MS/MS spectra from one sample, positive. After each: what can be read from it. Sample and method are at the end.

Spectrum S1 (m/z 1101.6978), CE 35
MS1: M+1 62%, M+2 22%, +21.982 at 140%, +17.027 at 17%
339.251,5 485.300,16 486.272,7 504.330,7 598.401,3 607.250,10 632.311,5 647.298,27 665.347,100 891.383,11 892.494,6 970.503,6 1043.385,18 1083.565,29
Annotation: Tentatively Aureobasidin A, CCC(C)C1NC(=O)C2CCCN2C(=O)C(Cc2ccccc2)N(C)C(=O)C(Cc2ccccc2)NC(=O)C(C(C)C)N(C)C(=O)C(C(C)CC)OC(=O)C(C(C)(C)O)N(C)C(=O)C(CC(C)C)NC(=O)C(C(C)C)N(C)C1=O or a related isomer (C60H92N8O11, [M+H]+). This scan alone may not settle the call. (p = 0.52). Elutes at 75 s.
Chance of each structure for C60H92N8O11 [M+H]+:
  Aureobasidin A, CCC(C)C1NC(=O)C2CCCN2C(=O)C(Cc2ccccc2)N(C)C(=O)C(Cc2ccccc2)NC(=O)C(C(C)C)N(C)C(=O)C(C(C)CC)OC(=O)C(C(C)(C)O)N(C)C(=O)C(CC(C)C)NC(=O)C(C(C)C)N(C)C1=O, p=52%
  CCC(C)C1OC(=O)C(C(C)(C)O)N(C)C(=O)C(CC(C)C)NC(=O)C(C(C)C)N(C)C(=O)C(CC(C)C)NC(=O)C2CCCN2C(=O)C(Cc2ccccc2)N(C)C(=O)C(Cc2ccccc2)NC(=O)C(C(C)C)N(C)C1=O, p=9%
  CCC(C)C1NC(=O)C2CCCN2C(=O)C(Cc2ccccc2)N(C)C(=O)C(Cc2ccccc2)NC(=O)C(C(C)C)N(C)C(=O)C(C(C)CC)OC(=O)C(C(O)CC)N(C)C(=O)C(CC(C)C)NC(=O)C(C(C)C)N(C)C1=O, p=4%
  CCC(C)C1N=C(O)C2CCCN2C(=O)C(C(O)c2ccccc2)N(C)C(=O)C(Cc2ccccc2)N=C(O)C(C(C)C)N(C)C(=O)C(C(C)CC)OC(=O)C(C(C)C)N(C)C(=O)C(CC(C)C)N=C(O)C(C(C)C)N(C)C1=O, p=4%
  CCC(C)C1NC(=O)C2CCCN2C(=O)C(Cc2ccccc2)N(C)C(=O)C(Cc2ccccc2)NC(=O)C(C(C)C)N(C)C(=O)C(C(C)CC)OC(=O)C(C(C)CO)N(C)C(=O)C(CC(C)C)NC(=O)C(C(C)C)N(C)C1=O, p=3%
  other, p=28%

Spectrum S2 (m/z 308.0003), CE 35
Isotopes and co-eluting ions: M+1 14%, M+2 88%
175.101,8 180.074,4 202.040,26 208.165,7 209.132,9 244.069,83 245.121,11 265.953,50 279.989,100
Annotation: Likely inorganic or metal-containing ion. This scan alone may not settle the call. (p = 0.78). Elutes at 76 s.

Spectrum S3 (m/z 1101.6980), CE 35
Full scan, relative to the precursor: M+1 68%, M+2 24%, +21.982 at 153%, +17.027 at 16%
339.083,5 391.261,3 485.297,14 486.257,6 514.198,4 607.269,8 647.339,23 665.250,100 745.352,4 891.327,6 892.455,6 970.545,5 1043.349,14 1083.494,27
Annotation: Tentatively Aureobasidin A, CCC(C)C1NC(=O)C2CCCN2C(=O)C(Cc2ccccc2)N(C)C(=O)C(Cc2ccccc2)NC(=O)C(C(C)C)N(C)C(=O)C(C(C)CC)OC(=O)C(C(C)(C)O)N(C)C(=O)C(CC(C)C)NC(=O)C(C(C)C)N(C)C1=O or a related isomer (C60H92N8O11, [M+H]+). This scan alone may not settle the call. (p = 0.52). Elutes at 77 s.
Peaks:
  m/z 970.545 C54H76N5O11+
Chance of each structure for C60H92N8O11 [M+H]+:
  Aureobasidin A, CCC(C)C1NC(=O)C2CCCN2C(=O)C(Cc2ccccc2)N(C)C(=O)C(Cc2ccccc2)NC(=O)C(C(C)C)N(C)C(=O)C(C(C)CC)OC(=O)C(C(C)(C)O)N(C)C(=O)C(CC(C)C)NC(=O)C(C(C)C)N(C)C1=O, p=52%
  CCC(C)C1OC(=O)C(C(C)(C)O)N(C)C(=O)C(CC(C)C)NC(=O)C(C(C)C)N(C)C(=O)C(CC(C)C)NC(=O)C2CCCN2C(=O)C(Cc2ccccc2)N(C)C(=O)C(Cc2ccccc2)NC(=O)C(C(C)C)N(C)C1=O, p=9%
  CCC(C)C1NC(=O)C2CCCN2C(=O)C(Cc2ccccc2)N(C)C(=O)C(Cc2ccccc2)NC(=O)C(C(C)C)N(C)C(=O)C(C(C)CC)OC(=O)C(C(O)CC)N(C)C(=O)C(CC(C)C)NC(=O)C(C(C)C)N(C)C1=O, p=4%
  CCC(C)C1N=C(O)C2CCCN2C(=O)C(C(O)c2ccccc2)N(C)C(=O)C(Cc2ccccc2)N=C(O)C(C(C)C)N(C)C(=O)C(C(C)CC)OC(=O)C(C(C)C)N(C)C(=O)C(CC(C)C)N=C(O)C(C(C)C)N(C)C1=O, p=4%
  CCC(C)C1NC(=O)C2CCCN2C(=O)C(Cc2ccccc2)N(C)C(=O)C(Cc2ccccc2)NC(=O)C(C(C)C)N(C)C(=O)C(C(C)CC)OC(=O)C(C(C)CO)N(C)C(=O)C(CC(C)C)NC(=O)C(C(C)C)N(C)C1=O, p=3%
  other, p=28%

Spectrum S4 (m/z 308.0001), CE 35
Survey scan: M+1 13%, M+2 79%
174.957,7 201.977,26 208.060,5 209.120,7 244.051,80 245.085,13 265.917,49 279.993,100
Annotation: Likely inorganic or metal-containing ion. This scan alone may not settle the call. (p = 0.78). Elutes at 78 s.

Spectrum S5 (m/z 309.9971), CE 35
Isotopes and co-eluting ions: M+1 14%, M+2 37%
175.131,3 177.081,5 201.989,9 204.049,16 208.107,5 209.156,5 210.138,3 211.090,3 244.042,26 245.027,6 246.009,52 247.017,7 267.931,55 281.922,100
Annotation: Likely inorganic or metal-containing ion. This scan alone may not settle the call. (p = 0.78). Elutes at 78 s.

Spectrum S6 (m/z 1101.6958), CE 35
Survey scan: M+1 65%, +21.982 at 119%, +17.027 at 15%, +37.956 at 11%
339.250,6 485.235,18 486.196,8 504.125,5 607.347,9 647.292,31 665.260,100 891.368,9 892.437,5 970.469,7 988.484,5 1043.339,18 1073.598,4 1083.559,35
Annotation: Tentative composition C60H93N8O11+. (p = 0.66). Elutes at 78 s.
Peaks:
  m/z 665.260 C32H37N6O10+
Chance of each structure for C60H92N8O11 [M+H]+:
  Aureobasidin A, CCC(C)C1NC(=O)C2CCCN2C(=O)C(Cc2ccccc2)N(C)C(=O)C(Cc2ccccc2)NC(=O)C(C(C)C)N(C)C(=O)C(C(C)CC)OC(=O)C(C(C)(C)O)N(C)C(=O)C(CC(C)C)NC(=O)C(C(C)C)N(C)C1=O, p=32%
  other, p=68%

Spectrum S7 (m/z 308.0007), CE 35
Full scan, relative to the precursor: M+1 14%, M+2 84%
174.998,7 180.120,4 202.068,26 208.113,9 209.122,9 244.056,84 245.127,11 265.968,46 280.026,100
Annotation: Likely inorganic or metal-containing ion. This scan alone may not settle the call. (p = 0.78). Elutes at 79 s.

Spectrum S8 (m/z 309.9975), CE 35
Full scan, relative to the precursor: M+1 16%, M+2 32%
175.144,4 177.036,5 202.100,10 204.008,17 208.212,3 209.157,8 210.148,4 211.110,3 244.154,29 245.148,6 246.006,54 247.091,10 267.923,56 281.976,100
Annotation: Likely inorganic or metal-containing ion. This scan alone may not settle the call. (p = 0.78). Elutes at 79 s.

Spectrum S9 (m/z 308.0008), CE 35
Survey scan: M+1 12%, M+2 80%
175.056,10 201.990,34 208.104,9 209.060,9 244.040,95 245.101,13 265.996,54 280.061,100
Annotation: Likely inorganic or metal-containing ion. This scan alone may not settle the call. (p = 0.78). Elutes at 81 s.

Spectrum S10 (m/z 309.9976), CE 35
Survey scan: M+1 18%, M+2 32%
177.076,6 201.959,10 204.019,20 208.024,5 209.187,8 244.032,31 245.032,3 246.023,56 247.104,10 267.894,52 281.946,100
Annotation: Likely inorganic or metal-containing ion. This scan alone may not settle the call. (p = 0.78). Elutes at 81 s.

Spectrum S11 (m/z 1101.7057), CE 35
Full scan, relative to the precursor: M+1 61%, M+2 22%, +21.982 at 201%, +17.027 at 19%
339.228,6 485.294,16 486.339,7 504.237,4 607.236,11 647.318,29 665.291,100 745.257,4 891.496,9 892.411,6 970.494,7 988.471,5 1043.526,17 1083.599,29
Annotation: Tentatively Aureobasidin A, CCC(C)C1NC(=O)C2CCCN2C(=O)C(Cc2ccccc2)N(C)C(=O)C(Cc2ccccc2)NC(=O)C(C(C)C)N(C)C(=O)C(C(C)CC)OC(=O)C(C(C)(C)O)N(C)C(=O)C(CC(C)C)NC(=O)C(C(C)C)N(C)C1=O or a related isomer (C60H92N8O11, [M+H]+). (p = 0.56). Elutes at 83 s.
Peaks:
  m/z 891.496 C46H67N8O10+
Chance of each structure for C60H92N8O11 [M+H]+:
  Aureobasidin A, CCC(C)C1NC(=O)C2CCCN2C(=O)C(Cc2ccccc2)N(C)C(=O)C(Cc2ccccc2)NC(=O)C(C(C)C)N(C)C(=O)C(C(C)CC)OC(=O)C(C(C)(C)O)N(C)C(=O)C(CC(C)C)NC(=O)C(C(C)C)N(C)C1=O, p=56%
  other, p=44%

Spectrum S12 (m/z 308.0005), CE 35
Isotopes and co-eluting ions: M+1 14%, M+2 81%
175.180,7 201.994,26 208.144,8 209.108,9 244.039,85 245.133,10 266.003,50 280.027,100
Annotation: Likely inorganic or metal-containing ion. This scan alone may not settle the call. (p = 0.78). Elutes at 84 s.

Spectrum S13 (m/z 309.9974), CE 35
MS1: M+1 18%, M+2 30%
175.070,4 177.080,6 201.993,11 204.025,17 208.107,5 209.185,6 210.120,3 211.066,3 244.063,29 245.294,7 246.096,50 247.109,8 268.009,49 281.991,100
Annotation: Likely inorganic or metal-containing ion. This scan alone may not settle the call. (p = 0.78). Elutes at 84 s.

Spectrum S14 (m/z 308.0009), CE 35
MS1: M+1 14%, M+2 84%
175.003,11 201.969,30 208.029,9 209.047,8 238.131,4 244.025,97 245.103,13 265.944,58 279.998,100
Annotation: Likely inorganic or metal-containing ion. This scan alone may not settle the call. (p = 0.78). Elutes at 85 s.

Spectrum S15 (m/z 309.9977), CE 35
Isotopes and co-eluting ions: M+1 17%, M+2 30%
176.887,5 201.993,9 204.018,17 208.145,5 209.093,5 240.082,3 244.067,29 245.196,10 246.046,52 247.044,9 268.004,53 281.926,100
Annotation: Likely inorganic or metal-containing ion. This scan alone may not settle the call. (p = 0.78). Elutes at 85 s.

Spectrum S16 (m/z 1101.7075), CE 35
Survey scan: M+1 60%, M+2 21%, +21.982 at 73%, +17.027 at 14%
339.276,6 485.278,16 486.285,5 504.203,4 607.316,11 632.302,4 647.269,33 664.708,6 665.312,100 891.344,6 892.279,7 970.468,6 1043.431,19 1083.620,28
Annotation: Tentatively Aureobasidin A, CCC(C)C1NC(=O)C2CCCN2C(=O)C(Cc2ccccc2)N(C)C(=O)C(Cc2ccccc2)NC(=O)C(C(C)C)N(C)C(=O)C(C(C)CC)OC(=O)C(C(C)(C)O)N(C)C(=O)C(CC(C)C)NC(=O)C(C(C)C)N(C)C1=O or a related isomer (C60H92N8O11, [M+H]+). This scan alone may not settle the call. (p = 0.52). Elutes at 86 s.
Chance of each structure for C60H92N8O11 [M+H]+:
  Aureobasidin A, CCC(C)C1NC(=O)C2CCCN2C(=O)C(Cc2ccccc2)N(C)C(=O)C(Cc2ccccc2)NC(=O)C(C(C)C)N(C)C(=O)C(C(C)CC)OC(=O)C(C(C)(C)O)N(C)C(=O)C(CC(C)C)NC(=O)C(C(C)C)N(C)C1=O, p=52%
  CCC(C)C1OC(=O)C(C(C)(C)O)N(C)C(=O)C(CC(C)C)NC(=O)C(C(C)C)N(C)C(=O)C(CC(C)C)NC(=O)C2CCCN2C(=O)C(Cc2ccccc2)N(C)C(=O)C(Cc2ccccc2)NC(=O)C(C(C)C)N(C)C1=O, p=9%
  CCC(C)C1NC(=O)C2CCCN2C(=O)C(Cc2ccccc2)N(C)C(=O)C(Cc2ccccc2)NC(=O)C(C(C)C)N(C)C(=O)C(C(C)CC)OC(=O)C(C(O)CC)N(C)C(=O)C(CC(C)C)NC(=O)C(C(C)C)N(C)C1=O, p=4%
  CCC(C)C1N=C(O)C2CCCN2C(=O)C(C(O)c2ccccc2)N(C)C(=O)C(Cc2ccccc2)N=C(O)C(C(C)C)N(C)C(=O)C(C(C)CC)OC(=O)C(C(C)C)N(C)C(=O)C(CC(C)C)N=C(O)C(C(C)C)N(C)C1=O, p=3%
  CCC(C)C1NC(=O)C2CCN(C2)C(=O)C(Cc2ccccc2)N(C)C(=O)C(Cc2ccccc2)NC(=O)C(C(C)C)N(C)C(=O)C(C(C)CC)OC(=O)C(C(C)(C)O)N(C)C(=O)C(CC(C)C)NC(=O)C(C(C)C)N(C)C1=O, p=3%
  other, p=29%

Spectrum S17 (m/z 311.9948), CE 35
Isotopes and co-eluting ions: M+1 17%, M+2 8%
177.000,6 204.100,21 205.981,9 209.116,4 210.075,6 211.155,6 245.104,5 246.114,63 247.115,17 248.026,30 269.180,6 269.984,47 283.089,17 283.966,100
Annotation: Likely metal adduct ion. This scan alone may not settle the call. (p = 0.69). Elutes at 86 s.

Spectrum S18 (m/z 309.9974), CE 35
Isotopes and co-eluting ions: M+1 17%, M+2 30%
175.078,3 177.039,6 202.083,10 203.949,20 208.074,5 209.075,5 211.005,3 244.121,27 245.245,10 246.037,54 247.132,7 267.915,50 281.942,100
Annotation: Likely inorganic or metal-containing ion. This scan alone may not settle the call. (p = 0.78). Elutes at 87 s.

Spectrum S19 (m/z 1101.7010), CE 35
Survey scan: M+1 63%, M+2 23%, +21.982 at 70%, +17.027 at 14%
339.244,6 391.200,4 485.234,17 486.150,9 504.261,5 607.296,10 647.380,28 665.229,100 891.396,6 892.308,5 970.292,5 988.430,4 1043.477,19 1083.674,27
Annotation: Tentatively Aureobasidin A, CCC(C)C1NC(=O)C2CCCN2C(=O)C(Cc2ccccc2)N(C)C(=O)C(Cc2ccccc2)NC(=O)C(C(C)C)N(C)C(=O)C(C(C)CC)OC(=O)C(C(C)(C)O)N(C)C(=O)C(CC(C)C)NC(=O)C(C(C)C)N(C)C1=O or a related isomer (C60H92N8O11, [M+H]+). This scan alone may not settle the call. (p = 0.52). Elutes at 87 s.
Peaks:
  m/z 665.229 C30H33N8O10+
Chance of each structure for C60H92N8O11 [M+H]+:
  Aureobasidin A, CCC(C)C1NC(=O)C2CCCN2C(=O)C(Cc2ccccc2)N(C)C(=O)C(Cc2ccccc2)NC(=O)C(C(C)C)N(C)C(=O)C(C(C)CC)OC(=O)C(C(C)(C)O)N(C)C(=O)C(CC(C)C)NC(=O)C(C(C)C)N(C)C1=O, p=52%
  CCC(C)C1OC(=O)C(C(C)(C)O)N(C)C(=O)C(CC(C)C)NC(=O)C(C(C)C)N(C)C(=O)C(CC(C)C)NC(=O)C2CCCN2C(=O)C(Cc2ccccc2)N(C)C(=O)C(Cc2ccccc2)NC(=O)C(C(C)C)N(C)C1=O, p=9%
  CCC(C)C1NC(=O)C2CCCN2C(=O)C(Cc2ccccc2)N(C)C(=O)C(Cc2ccccc2)NC(=O)C(C(C)C)N(C)C(=O)C(C(C)CC)OC(=O)C(C(O)CC)N(C)C(=O)C(CC(C)C)NC(=O)C(C(C)C)N(C)C1=O, p=4%
  CCC(C)C1N=C(O)C2CCCN2C(=O)C(C(O)c2ccccc2)N(C)C(=O)C(Cc2ccccc2)N=C(O)C(C(C)C)N(C)C(=O)C(C(C)CC)OC(=O)C(C(C)C)N(C)C(=O)C(CC(C)C)N=C(O)C(C(C)C)N(C)C1=O, p=3%
  CCC(C)C1NC(=O)C2CCN(C2)C(=O)C(Cc2ccccc2)N(C)C(=O)C(Cc2ccccc2)NC(=O)C(C(C)C)N(C)C(=O)C(C(C)CC)OC(=O)C(C(C)(C)O)N(C)C(=O)C(CC(C)C)NC(=O)C(C(C)C)N(C)C1=O, p=3%
  other, p=29%

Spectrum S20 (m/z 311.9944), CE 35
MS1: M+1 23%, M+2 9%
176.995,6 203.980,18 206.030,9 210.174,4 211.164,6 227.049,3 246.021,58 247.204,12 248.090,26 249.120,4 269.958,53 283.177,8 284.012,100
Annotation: Likely metal adduct ion. This scan alone may not settle the call. (p = 0.69). Elutes at 88 s.

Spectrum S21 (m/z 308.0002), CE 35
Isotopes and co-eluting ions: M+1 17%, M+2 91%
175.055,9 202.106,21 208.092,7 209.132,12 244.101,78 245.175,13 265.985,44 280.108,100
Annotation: Likely inorganic or metal-containing ion. This scan alone may not settle the call. (p = 0.78). Elutes at 88 s.

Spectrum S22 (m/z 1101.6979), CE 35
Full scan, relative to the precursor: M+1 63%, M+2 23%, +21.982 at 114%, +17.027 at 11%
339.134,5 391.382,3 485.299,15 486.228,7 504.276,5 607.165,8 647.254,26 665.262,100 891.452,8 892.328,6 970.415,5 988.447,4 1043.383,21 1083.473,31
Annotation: Tentatively Aureobasidin A, CCC(C)C1NC(=O)C2CCCN2C(=O)C(Cc2ccccc2)N(C)C(=O)C(Cc2ccccc2)NC(=O)C(C(C)C)N(C)C(=O)C(C(C)CC)OC(=O)C(C(C)(C)O)N(C)C(=O)C(CC(C)C)NC(=O)C(C(C)C)N(C)C1=O or a related isomer (C60H92N8O11, [M+H]+). This scan alone may not settle the call. (p = 0.52). Elutes at 89 s.
Peaks:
  m/z 607.165 C29H27N4O11+
Chance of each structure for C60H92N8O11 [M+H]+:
  Aureobasidin A, CCC(C)C1NC(=O)C2CCCN2C(=O)C(Cc2ccccc2)N(C)C(=O)C(Cc2ccccc2)NC(=O)C(C(C)C)N(C)C(=O)C(C(C)CC)OC(=O)C(C(C)(C)O)N(C)C(=O)C(CC(C)C)NC(=O)C(C(C)C)N(C)C1=O, p=52%
  CCC(C)C1OC(=O)C(C(C)(C)O)N(C)C(=O)C(CC(C)C)NC(=O)C(C(C)C)N(C)C(=O)C(CC(C)C)NC(=O)C2CCCN2C(=O)C(Cc2ccccc2)N(C)C(=O)C(Cc2ccccc2)NC(=O)C(C(C)C)N(C)C1=O, p=9%
  CCC(C)C1NC(=O)C2CCCN2C(=O)C(Cc2ccccc2)N(C)C(=O)C(Cc2ccccc2)NC(=O)C(C(C)C)N(C)C(=O)C(C(C)CC)OC(=O)C(C(O)CC)N(C)C(=O)C(CC(C)C)NC(=O)C(C(C)C)N(C)C1=O, p=4%
  CCC(C)C1N=C(O)C2CCCN2C(=O)C(C(O)c2ccccc2)N(C)C(=O)C(Cc2ccccc2)N=C(O)C(C(C)C)N(C)C(=O)C(C(C)CC)OC(=O)C(C(C)C)N(C)C(=O)C(CC(C)C)N=C(O)C(C(C)C)N(C)C1=O, p=3%
  CCC(C)C1NC(=O)C2CCN(C2)C(=O)C(Cc2ccccc2)N(C)C(=O)C(Cc2ccccc2)NC(=O)C(C(C)C)N(C)C(=O)C(C(C)CC)OC(=O)C(C(C)(C)O)N(C)C(=O)C(CC(C)C)NC(=O)C(C(C)C)N(C)C1=O, p=3%
  other, p=29%

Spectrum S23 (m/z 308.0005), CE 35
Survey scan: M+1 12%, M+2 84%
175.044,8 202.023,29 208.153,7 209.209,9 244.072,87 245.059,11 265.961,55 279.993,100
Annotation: Likely inorganic or metal-containing ion. This scan alone may not settle the call. (p = 0.78). Elutes at 90 s.

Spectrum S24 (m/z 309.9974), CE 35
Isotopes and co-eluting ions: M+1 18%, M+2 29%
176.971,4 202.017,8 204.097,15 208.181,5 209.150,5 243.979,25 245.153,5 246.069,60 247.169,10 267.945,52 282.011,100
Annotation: Likely inorganic or metal-containing ion. This scan alone may not settle the call. (p = 0.78). Elutes at 90 s.

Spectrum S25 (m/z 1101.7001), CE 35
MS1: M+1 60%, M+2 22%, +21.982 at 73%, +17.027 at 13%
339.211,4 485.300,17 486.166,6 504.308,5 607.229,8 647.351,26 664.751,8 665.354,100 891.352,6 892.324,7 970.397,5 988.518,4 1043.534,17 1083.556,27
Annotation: Tentatively Aureobasidin A, CCC(C)C1NC(=O)C2CCCN2C(=O)C(Cc2ccccc2)N(C)C(=O)C(Cc2ccccc2)NC(=O)C(C(C)C)N(C)C(=O)C(C(C)CC)OC(=O)C(C(C)(C)O)N(C)C(=O)C(CC(C)C)NC(=O)C(C(C)C)N(C)C1=O or a related isomer (C60H92N8O11, [M+H]+). This scan alone may not settle the call. (p = 0.52). Elutes at 90 s.
Chance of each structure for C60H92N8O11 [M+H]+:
  Aureobasidin A, CCC(C)C1NC(=O)C2CCCN2C(=O)C(Cc2ccccc2)N(C)C(=O)C(Cc2ccccc2)NC(=O)C(C(C)C)N(C)C(=O)C(C(C)CC)OC(=O)C(C(C)(C)O)N(C)C(=O)C(CC(C)C)NC(=O)C(C(C)C)N(C)C1=O, p=52%
  CCC(C)C1OC(=O)C(C(C)(C)O)N(C)C(=O)C(CC(C)C)NC(=O)C(C(C)C)N(C)C(=O)C(CC(C)C)NC(=O)C2CCCN2C(=O)C(Cc2ccccc2)N(C)C(=O)C(Cc2ccccc2)NC(=O)C(C(C)C)N(C)C1=O, p=9%
  CCC(C)C1NC(=O)C2CCCN2C(=O)C(Cc2ccccc2)N(C)C(=O)C(Cc2ccccc2)NC(=O)C(C(C)C)N(C)C(=O)C(C(C)CC)OC(=O)C(C(O)CC)N(C)C(=O)C(CC(C)C)NC(=O)C(C(C)C)N(C)C1=O, p=4%
  CCC(C)C1N=C(O)C2CCCN2C(=O)C(C(O)c2ccccc2)N(C)C(=O)C(Cc2ccccc2)N=C(O)C(C(C)C)N(C)C(=O)C(C(C)CC)OC(=O)C(C(C)C)N(C)C(=O)C(CC(C)C)N=C(O)C(C(C)C)N(C)C1=O, p=3%
  CCC(C)C1NC(=O)C2CCN(C2)C(=O)C(Cc2ccccc2)N(C)C(=O)C(Cc2ccccc2)NC(=O)C(C(C)C)N(C)C(=O)C(C(C)CC)OC(=O)C(C(C)(C)O)N(C)C(=O)C(CC(C)C)NC(=O)C(C(C)C)N(C)C1=O, p=3%
  other, p=29%

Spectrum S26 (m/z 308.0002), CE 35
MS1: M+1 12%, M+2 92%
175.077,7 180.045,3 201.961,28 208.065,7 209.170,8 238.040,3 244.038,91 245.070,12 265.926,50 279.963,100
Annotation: Likely inorganic or metal-containing ion. This scan alone may not settle the call. (p = 0.78). Elutes at 91 s.

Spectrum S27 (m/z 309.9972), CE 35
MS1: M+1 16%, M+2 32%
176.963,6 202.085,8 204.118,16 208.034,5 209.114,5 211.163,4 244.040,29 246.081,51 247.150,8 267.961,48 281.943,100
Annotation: Likely inorganic or metal-containing ion. This scan alone may not settle the call. (p = 0.78). Elutes at 91 s.

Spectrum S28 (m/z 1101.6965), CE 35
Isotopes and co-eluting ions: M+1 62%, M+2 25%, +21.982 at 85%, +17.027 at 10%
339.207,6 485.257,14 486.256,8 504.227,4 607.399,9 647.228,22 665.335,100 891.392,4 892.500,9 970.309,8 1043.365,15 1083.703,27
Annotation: Tentatively Aureobasidin A, CCC(C)C1NC(=O)C2CCCN2C(=O)C(Cc2ccccc2)N(C)C(=O)C(Cc2ccccc2)NC(=O)C(C(C)C)N(C)C(=O)C(C(C)CC)OC(=O)C(C(C)(C)O)N(C)C(=O)C(CC(C)C)NC(=O)C(C(C)C)N(C)C1=O or a related isomer (C60H92N8O11, [M+H]+). This scan alone may not settle the call. (p = 0.52). Elutes at 92 s.
Peaks:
  m/z 647.228 C34H35N2O11+
  m/z 892.500 C48H70N5O11+
Chance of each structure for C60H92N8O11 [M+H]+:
  Aureobasidin A, CCC(C)C1NC(=O)C2CCCN2C(=O)C(Cc2ccccc2)N(C)C(=O)C(Cc2ccccc2)NC(=O)C(C(C)C)N(C)C(=O)C(C(C)CC)OC(=O)C(C(C)(C)O)N(C)C(=O)C(CC(C)C)NC(=O)C(C(C)C)N(C)C1=O, p=52%
  CCC(C)C1OC(=O)C(C(C)(C)O)N(C)C(=O)C(CC(C)C)NC(=O)C(C(C)C)N(C)C(=O)C(CC(C)C)NC(=O)C2CCCN2C(=O)C(Cc2ccccc2)N(C)C(=O)C(Cc2ccccc2)NC(=O)C(C(C)C)N(C)C1=O, p=9%
  CCC(C)C1NC(=O)C2CCCN2C(=O)C(Cc2ccccc2)N(C)C(=O)C(Cc2ccccc2)NC(=O)C(C(C)C)N(C)C(=O)C(C(C)CC)OC(=O)C(C(O)CC)N(C)C(=O)C(CC(C)C)NC(=O)C(C(C)C)N(C)C1=O, p=4%
  CCC(C)C1N=C(O)C2CCCN2C(=O)C(C(O)c2ccccc2)N(C)C(=O)C(Cc2ccccc2)N=C(O)C(C(C)C)N(C)C(=O)C(C(C)CC)OC(=O)C(C(C)C)N(C)C(=O)C(CC(C)C)N=C(O)C(C(C)C)N(C)C1=O, p=3%
  CCC(C)C1NC(=O)C2CCN(C2)C(=O)C(Cc2ccccc2)N(C)C(=O)C(Cc2ccccc2)NC(=O)C(C(C)C)N(C)C(=O)C(C(C)CC)OC(=O)C(C(C)(C)O)N(C)C(=O)C(CC(C)C)NC(=O)C(C(C)C)N(C)C1=O, p=3%
  other, p=29%

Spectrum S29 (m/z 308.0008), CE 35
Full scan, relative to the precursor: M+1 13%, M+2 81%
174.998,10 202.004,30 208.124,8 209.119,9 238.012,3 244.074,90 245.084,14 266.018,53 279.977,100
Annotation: Likely inorganic or metal-containing ion. This scan alone may not settle the call. (p = 0.78). Elutes at 93 s.

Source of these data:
Source given for the study: Brassica oleracea var. capitata
MS platform: LTQ-FT (Thermo Fisher Scientific)
Sample metadata: cultivar: Satsuki Jouou; tissue: leaf; organism: Brassica oleracea var. capitata
Data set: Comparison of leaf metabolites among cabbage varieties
